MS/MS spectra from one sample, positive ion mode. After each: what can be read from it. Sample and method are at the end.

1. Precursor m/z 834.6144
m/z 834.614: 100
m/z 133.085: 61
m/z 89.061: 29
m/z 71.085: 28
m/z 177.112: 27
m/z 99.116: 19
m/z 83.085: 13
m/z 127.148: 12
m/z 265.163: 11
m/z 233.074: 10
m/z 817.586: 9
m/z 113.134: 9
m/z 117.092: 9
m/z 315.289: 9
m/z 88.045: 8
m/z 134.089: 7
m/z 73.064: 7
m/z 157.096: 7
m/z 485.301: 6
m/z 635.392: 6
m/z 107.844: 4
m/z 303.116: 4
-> By mass alone: 127.148 C9H19+, 117.092 C6H13O2+, 99.116 C7H15+, 83.085 C6H11+, 71.085 C5H11+. Elutes at 0.8 min.

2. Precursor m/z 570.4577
m/z 553.431: 100 (C29H61O9+ (loss of NH3))
m/z 570.459: 67 (precursor)
m/z 371.225: 64 (C16H35O9+)
m/z 89.059: 56 (C4H9O2+)
m/z 133.085: 37 (C6H13O3+)
m/z 71.085: 26 (C5H11+)
m/z 73.063: 22
m/z 315.284: 11
m/z 266.164: 11
m/z 465.380: 10 (C25H53O7+)
m/z 177.112: 9 (C8H17O4+)
m/z 215.125: 8
m/z 125.131: 7
m/z 309.193: 7
m/z 131.069: 7
m/z 509.397: 7
m/z 385.248: 6
m/z 72.088: 6
m/z 372.231: 6
m/z 395.261: 6
m/z 406.159: 5
m/z 359.311: 5
-> Ion C29H64NO9+, likely [M+NH4]+ of C29H60O9; structure open. Class: Organooxygen compounds. A better scan would help confirm this. Confidence 0.92. Elutes at 0.7 min.
Structure candidates for C29H60O9 [M+NH4]+, most likely first: CCCCCCCCCCCCCOCCOCCOCCOCCOCCOCCOCCOCCO: 20%; CCCCCCCCCCCC(C)OCCOCCOCCOCCOCCOCCOCCOCCO: 13%; something else: 67%

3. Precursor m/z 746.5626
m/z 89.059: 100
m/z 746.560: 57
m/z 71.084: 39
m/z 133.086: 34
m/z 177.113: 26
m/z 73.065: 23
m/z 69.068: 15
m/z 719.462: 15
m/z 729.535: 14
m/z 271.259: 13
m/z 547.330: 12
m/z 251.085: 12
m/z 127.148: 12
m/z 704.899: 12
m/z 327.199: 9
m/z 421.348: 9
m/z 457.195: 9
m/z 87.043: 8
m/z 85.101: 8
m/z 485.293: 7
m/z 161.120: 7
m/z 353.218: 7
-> By mass alone: 127.148 C9H19+, 89.059 C4H9O2+, 87.043 C4H7O2+, 85.101 C6H13+, 73.065 C4H9O+. Often a marker: 89.059 (polyethylene glycol unit); isomers are possible. Elutes at 0.7 min.

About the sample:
Acquired on: 6560 Q-TOF LC/MS
Study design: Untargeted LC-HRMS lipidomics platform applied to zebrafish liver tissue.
Run type: pooled QC
Title: Lipidomics of zebrafish liver tissues
